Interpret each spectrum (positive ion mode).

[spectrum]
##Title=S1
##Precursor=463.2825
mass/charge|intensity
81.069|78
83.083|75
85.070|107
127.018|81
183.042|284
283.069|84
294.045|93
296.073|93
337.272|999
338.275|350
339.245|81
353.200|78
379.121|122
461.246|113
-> [M+H]+ of C23H43O7P; probably CCCCCC=CCC=CCCCCCCCC(=O)OCC(O)COP(=O)(O)OCC or a near isomer. Likely class: Glycerophospholipids. Confidence 0.71. Retention time: 8.1 min.
Structure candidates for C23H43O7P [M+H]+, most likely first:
71% CCCCCC=CCC=CCCCCCCCC(=O)OCC(O)COP(=O)(O)OCC
29% other
Peak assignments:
81.069 C6H9+
337.272 C21H37O3+

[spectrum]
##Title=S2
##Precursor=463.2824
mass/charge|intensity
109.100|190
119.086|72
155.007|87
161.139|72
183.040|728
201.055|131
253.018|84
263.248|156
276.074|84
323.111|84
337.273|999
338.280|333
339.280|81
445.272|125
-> [M+H]+ of C23H43O7P; probably CCCCCC=CCC=CCCCCCCCC(=O)OCC(O)COP(=O)(O)OCC or a near isomer. Likely class: Glycerophospholipids. Confidence 0.72. Retention time: 8.1 min.
Structure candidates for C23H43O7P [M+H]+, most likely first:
72% CCCCCC=CCC=CCCCCCCCC(=O)OCC(O)COP(=O)(O)OCC
28% other
Peak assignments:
109.100 C8H13+
119.086 C9H11+
183.040 C5H12O5P+
201.055 C12H9O3+
337.273 C21H37O3+
445.272 C23H42O6P+

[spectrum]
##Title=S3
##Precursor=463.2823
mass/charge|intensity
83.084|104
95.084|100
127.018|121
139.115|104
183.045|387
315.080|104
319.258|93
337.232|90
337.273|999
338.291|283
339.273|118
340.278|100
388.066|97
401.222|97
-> Ion formula probably C23H44O7P+. Confidence 0.58. Retention time: 8.1 min.
Structure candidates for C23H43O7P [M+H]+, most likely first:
38% CCCCCC=CCC=CCCCCCCCC(=O)OCC(O)COP(=O)(O)OCC
62% other
Peak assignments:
83.084 C6H11+
95.084 C7H11+
337.273 C21H37O3+

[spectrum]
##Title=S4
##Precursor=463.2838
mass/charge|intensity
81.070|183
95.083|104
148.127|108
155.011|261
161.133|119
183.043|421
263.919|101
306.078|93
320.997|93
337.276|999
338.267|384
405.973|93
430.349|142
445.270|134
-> [M+H]+ of C23H43O7P; a weak lead is CCCCCC=CCC=CCCCCCCCC(=O)OCC(O)COP(=O)(O)OCC or something close to it. Confidence 0.68. Retention time: 8.1 min.
Structure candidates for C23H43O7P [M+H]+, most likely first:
68% CCCCCC=CCC=CCCCCCCCC(=O)OCC(O)COP(=O)(O)OCC
32% other
Peak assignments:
81.070 C6H9+
161.133 C12H17+
183.043 C12H7O2+
337.276 C21H37O3+
445.270 C23H42O6P+

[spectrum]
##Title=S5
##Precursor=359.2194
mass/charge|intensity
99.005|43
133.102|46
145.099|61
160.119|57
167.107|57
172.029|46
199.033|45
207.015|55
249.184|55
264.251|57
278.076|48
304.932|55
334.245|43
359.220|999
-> Ion formula probably C20H32NaO4+. Retention time: 8.1 min.

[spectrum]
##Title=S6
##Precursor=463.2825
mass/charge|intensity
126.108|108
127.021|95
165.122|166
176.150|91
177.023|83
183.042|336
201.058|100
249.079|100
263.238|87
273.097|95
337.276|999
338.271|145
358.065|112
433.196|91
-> Ion formula probably C23H44O7P+. Retention time: 8.1 min.

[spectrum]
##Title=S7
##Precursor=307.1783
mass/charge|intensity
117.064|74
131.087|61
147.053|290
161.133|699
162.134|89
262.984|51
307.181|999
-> Composition C20H23N2O+; not identified further. This scan alone may not settle the call. Confidence 0.98. Retention time: 8.2 min.
Peak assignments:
161.133 C12H17+
307.181 C20H23N2O+ (precursor)

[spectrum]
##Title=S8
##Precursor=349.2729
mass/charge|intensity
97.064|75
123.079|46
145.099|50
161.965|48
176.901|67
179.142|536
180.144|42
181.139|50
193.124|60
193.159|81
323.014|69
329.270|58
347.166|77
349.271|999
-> Ion formula probably C22H37O3+. Confidence 0.70. Retention time: 8.3 min.
Structure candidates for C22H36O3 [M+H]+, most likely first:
13% 12,15-Epoxy-13,14-dimethyleicosa-10,12,14-trienoic acid, CCCCCc1oc(C=CCCCCCCCCC(=O)O)c(C)c1C
4% CCCC=Cc1oc(CCCCCCCCCCC(=O)O)c(C)c1C
4% CCCC(C)(C)C1=CC(=O)C2(C)C(C(C)CCC(=O)O)CCC2C1C
79% other
Peak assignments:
97.064 C6H9O+
123.079 C8H11O+
145.099 C11H13+
179.142 C12H19O+
193.159 C13H21O+
349.271 C22H37O3+ (precursor)

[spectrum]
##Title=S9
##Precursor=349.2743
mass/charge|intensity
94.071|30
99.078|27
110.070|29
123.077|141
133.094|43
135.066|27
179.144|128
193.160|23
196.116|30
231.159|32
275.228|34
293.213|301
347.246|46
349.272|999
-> Ion formula probably C22H37O3+. Retention time: 8.3 min.

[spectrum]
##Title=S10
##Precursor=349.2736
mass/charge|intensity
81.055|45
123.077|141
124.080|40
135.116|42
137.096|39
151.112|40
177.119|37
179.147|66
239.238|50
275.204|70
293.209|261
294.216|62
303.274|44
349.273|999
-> Ion formula probably C22H37O3+. Retention time: 8.4 min.

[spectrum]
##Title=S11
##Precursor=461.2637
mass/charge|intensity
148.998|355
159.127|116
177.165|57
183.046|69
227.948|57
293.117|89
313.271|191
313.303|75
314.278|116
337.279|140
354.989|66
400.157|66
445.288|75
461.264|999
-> [M+Na]+ of C21H43O7P; a weak lead is CCCCCCCCCCCCCCCC(=O)OCC(O)COP(=O)(O)OCC or something close to it. Another ion of the same compound would help confirm this. Confidence 0.61. Retention time: 8.4 min.
Peak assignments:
148.998 C2H7NaO4P+
177.165 C13H21+
313.271 C19H37O3+
461.264 C21H43NaO7P+ (precursor)

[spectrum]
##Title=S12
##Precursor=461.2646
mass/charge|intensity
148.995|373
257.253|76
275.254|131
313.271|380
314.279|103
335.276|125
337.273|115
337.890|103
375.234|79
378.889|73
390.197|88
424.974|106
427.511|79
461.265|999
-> Composition C21H43NaO7P+; not identified further. Another ion of the same compound would help confirm this. Retention time: 8.4 min.

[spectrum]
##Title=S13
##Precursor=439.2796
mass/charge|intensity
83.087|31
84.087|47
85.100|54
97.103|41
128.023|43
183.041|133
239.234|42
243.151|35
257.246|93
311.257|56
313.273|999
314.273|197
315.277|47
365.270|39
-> Ion C21H44O7P+, likely [M+H]+ of C21H43O7P; structure open. Confidence 0.75. Retention time: 8.4 min.
Structure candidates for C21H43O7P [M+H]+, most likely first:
38% CCCCCCCCCCCCCCCC(=O)OCC(O)COP(=O)(O)OCC
20% CCCCCCCCCCCCCCCC(=O)OCC(O)COP(=O)(OC)OC
42% other
Peak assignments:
85.100 C6H13+
183.041 C5H12O5P+
239.234 C16H31O+
257.246 C16H33O2+
311.257 C19H35O3+
313.273 C19H37O3+

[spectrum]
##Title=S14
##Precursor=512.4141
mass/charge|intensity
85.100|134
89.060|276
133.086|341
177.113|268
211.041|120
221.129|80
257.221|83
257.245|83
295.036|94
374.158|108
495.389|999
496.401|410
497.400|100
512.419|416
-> Composition C26H58NO8+; not identified further. Likely class: Organooxygen compounds. This scan alone may not settle the call. Confidence 0.97. Retention time: 8.4 min.
Peak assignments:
85.100 C6H13+
89.060 C4H9O2+
133.086 C6H13O3+
257.245 C16H33O2+
495.389 C26H55O8+
512.419 C26H58NO8+ (precursor)

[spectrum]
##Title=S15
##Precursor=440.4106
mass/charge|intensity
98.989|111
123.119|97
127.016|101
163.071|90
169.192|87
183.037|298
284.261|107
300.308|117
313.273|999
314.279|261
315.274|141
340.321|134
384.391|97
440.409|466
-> Ion formula probably C27H54NO3+. Confidence 0.67. Retention time: 8.5 min.
Peak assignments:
313.273 C19H37O3+
340.321 C21H42NO2+
440.409 C27H54NO3+ (precursor)

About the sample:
Sample origin: Citrus sinensis
Instrument: maXis 4G
Sample: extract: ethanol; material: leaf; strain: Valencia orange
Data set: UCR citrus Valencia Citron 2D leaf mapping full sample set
